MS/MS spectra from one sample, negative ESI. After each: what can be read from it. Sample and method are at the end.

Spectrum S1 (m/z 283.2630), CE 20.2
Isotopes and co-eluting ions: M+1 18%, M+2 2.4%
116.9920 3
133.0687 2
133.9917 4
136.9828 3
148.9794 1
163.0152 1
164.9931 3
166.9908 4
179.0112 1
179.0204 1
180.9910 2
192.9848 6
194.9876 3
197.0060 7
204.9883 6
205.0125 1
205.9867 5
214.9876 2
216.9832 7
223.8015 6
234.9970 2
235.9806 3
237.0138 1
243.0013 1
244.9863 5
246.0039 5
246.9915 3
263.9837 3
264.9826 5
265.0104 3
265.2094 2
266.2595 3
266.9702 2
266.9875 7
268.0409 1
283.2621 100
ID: Tentative composition C18H35O2-. A better scan would help confirm this. RT = 9.7 min

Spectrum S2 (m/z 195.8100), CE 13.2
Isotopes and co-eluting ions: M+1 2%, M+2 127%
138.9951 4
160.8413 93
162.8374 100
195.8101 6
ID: Reads as inorganic or metal-containing ion. RT = 9.5 min

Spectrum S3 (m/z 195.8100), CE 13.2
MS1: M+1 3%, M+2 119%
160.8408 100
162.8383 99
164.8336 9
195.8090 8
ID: Reads as inorganic or metal-containing ion. RT = 9.3 min

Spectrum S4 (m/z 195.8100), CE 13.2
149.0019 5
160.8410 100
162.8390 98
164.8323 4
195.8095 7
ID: Reads as inorganic or metal-containing ion. RT = 9.9 min

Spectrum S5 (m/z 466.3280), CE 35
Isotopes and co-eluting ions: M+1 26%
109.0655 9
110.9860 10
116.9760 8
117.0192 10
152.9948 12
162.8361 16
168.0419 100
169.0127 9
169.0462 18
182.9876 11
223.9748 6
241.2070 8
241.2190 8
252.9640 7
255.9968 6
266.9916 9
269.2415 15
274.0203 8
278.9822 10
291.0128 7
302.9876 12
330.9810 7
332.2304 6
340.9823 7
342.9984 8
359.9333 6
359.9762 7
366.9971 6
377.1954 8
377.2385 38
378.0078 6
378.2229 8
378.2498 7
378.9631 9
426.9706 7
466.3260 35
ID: Tentative composition C23H49NO6P-. RT = 9.3 min

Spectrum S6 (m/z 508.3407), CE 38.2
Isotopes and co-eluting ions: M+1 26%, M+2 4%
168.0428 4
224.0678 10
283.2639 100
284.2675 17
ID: Tentative composition C25H51NO7P-. This ion alone may not settle the call. RT = 9.8 min

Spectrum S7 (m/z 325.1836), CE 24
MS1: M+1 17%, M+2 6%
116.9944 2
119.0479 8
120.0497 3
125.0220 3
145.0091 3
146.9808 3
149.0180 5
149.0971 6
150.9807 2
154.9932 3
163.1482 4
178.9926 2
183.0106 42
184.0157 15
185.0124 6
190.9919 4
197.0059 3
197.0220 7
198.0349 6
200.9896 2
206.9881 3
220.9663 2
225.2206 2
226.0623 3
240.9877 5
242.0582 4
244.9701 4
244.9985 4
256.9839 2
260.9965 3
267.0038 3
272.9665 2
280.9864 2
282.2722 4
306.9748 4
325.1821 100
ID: The ion is C18H29O3S-. A better scan would help confirm this. RT = 9.7 min

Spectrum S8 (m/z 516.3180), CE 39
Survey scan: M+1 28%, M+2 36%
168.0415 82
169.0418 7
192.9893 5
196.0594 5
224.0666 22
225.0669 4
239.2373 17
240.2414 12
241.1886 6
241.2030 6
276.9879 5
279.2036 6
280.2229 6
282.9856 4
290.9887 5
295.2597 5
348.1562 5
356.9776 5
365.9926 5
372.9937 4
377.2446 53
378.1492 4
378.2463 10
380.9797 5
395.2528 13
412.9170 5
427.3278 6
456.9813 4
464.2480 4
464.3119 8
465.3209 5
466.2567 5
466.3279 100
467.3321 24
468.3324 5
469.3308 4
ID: Tentative composition C24H52ClNO6P-. RT = 9.4 min

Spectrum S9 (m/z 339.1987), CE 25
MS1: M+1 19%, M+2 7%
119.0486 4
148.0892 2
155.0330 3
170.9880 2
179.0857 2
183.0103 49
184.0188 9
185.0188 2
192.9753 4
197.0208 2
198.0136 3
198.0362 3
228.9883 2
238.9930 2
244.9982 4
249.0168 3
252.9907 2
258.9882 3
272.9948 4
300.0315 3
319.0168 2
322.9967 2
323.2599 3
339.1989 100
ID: Likely formula C19H32O3S ([M-H]-, ion C19H31O3S-). RT = 9.7 min.
Peak assignments: 339.1989 = C19H31O3S- precursor | 184.0188 = C8H8O3S-• | 183.0103 = C8H7O3S- | 179.0857 = C14H11- | 119.0486 = C8H7O-
Possible structures for C19H32O3S [M-H]- (probability): 4-tridecylbenzenesulfonic acid, CCCCCCCCCCCCCc1ccc(S(=O)(=O)O)cc1: 0.19 | none of these: 0.81

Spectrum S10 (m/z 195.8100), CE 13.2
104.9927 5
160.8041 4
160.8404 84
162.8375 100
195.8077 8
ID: Reads as inorganic or metal-containing ion. RT = 9.6 min

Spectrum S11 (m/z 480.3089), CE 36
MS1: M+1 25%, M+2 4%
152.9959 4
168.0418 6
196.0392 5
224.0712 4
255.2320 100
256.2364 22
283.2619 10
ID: Likely formula C23H48NO7P ([M-H]-, ion C23H47NO7P-). Likely class: Glycerophospholipids. RT = 9.3 min.
Peak assignments: 283.2619 = C18H35O2- | 255.2320 = C16H31O2- | 168.0418 = C4H11NO4P-
Possible structures for C23H48NO7P [M-H]- (probability): CCCCCCCCCCCCCCCC(=O)OCC(O)COP(=O)(O)OCCN(C)C: 0.30 | none of these: 0.70

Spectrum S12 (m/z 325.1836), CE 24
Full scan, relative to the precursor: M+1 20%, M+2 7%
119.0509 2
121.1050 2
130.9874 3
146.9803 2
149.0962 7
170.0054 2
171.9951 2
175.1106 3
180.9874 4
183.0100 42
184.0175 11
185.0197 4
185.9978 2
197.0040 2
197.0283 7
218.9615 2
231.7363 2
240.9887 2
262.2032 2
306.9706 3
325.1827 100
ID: Likely formula C18H30O3S ([M-H]-, ion C18H29O3S-). Likely class: Benzene and substituted derivatives. RT = 9.3 min.
Peak assignments: 325.1827 = C18H29O3S- precursor | 184.0175 = C8H8O3S-• | 183.0100 = C8H7O3S- | 175.1106 = C12H15O- | 149.0962 = C10H13O-
Possible structures for C18H30O3S [M-H]- (probability): Dodecylbenzenesulfonic acid, CCCCCCCCCCCCc1ccc(S(=O)(=O)O)cc1: 0.26 | 4-dodecan-3-ylbenzenesulfonic acid, CCCCCCCCCC(CC)c1ccc(S(=O)(=O)O)cc1: 0.04 | none of these: 0.70

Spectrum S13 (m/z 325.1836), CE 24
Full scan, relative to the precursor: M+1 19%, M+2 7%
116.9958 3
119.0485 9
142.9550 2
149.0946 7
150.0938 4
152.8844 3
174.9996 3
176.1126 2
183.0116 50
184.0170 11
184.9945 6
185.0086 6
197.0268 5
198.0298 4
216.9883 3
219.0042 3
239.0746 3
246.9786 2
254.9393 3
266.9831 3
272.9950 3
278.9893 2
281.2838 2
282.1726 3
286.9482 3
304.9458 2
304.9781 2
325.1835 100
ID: Likely formula C18H30O3S ([M-H]-, ion C18H29O3S-). Likely class: Benzene and substituted derivatives. RT = 9.8 min.
Peak assignments: 325.1835 = C18H29O3S- precursor | 197.0268 = C9H9O3S- | 183.0116 = C8H7O3S- | 119.0485 = C8H7O-

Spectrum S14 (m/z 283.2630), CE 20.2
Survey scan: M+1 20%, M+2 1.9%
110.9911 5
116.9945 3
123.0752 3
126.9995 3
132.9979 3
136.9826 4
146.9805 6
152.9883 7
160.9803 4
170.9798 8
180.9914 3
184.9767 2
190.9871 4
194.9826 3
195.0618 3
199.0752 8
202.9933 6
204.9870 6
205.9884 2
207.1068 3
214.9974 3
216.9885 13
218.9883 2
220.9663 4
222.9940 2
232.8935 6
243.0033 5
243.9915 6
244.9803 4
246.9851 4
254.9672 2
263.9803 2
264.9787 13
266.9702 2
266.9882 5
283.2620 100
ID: Tentative composition C18H35O2-. A better scan would help confirm this. RT = 9.5 min

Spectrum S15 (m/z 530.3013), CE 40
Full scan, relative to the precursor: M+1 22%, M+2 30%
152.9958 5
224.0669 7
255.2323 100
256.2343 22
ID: Candidate ion formulas, none certain: C29H44N3O4S- 0.10. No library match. RT = 9.8 min

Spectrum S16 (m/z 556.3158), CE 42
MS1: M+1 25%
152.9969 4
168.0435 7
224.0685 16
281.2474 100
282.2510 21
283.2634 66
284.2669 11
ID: A weak lead: LPC 18:1, C26H52NO7P, [M+Cl]-. RT = 9.3 min.
Peak assignments: 283.2634 = C18H35O2- | 281.2474 = C18H33O2- | 168.0435 = C11H6NO-

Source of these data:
Organism: Homo sapiens
Instrument: Agilent 6550 QTOF
Preparation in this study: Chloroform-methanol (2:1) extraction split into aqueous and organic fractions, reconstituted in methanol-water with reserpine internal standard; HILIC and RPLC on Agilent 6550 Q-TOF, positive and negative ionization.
Clinical group: unexplained infertility
Method: RPLC negative mode
Material: follicular fluid
Sample: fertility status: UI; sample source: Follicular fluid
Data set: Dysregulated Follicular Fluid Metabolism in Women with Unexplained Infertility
